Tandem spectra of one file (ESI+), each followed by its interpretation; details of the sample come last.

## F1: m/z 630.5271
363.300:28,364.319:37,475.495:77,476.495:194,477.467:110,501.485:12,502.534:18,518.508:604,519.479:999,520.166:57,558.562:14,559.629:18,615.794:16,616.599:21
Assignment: Reads as inorganic or metal-containing ion. This scan alone may not settle the call. Eluted at 2114 s.

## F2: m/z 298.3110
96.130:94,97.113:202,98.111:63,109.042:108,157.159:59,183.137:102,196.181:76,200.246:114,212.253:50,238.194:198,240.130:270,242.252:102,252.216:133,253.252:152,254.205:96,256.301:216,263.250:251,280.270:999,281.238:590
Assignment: Precursor loses C2H2O to 256.301. Fragments with one fitting formula: 157.159 C10H21O+. Eluted at 2119 s.

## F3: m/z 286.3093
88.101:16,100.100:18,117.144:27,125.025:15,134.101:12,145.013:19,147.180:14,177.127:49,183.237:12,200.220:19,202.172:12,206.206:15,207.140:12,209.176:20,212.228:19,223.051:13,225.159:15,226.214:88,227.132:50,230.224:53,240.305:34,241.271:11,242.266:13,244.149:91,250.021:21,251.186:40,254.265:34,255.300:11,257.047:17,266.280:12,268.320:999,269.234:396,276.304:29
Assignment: Ion formula probably C18H40NO+. Some main peaks are unassigned, so the spectrum may be mixed. Eluted at 2111 s.

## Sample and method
Organism or sample type: Homo sapiens
MS platform: LTQ Orbitrap Velos
Study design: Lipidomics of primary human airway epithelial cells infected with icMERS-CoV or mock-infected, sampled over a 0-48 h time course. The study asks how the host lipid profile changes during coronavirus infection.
Material: primary human airway epithelial cells
Treatment: mock infection
Method: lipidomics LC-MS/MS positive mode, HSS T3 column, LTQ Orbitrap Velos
Time: 36 h
Title: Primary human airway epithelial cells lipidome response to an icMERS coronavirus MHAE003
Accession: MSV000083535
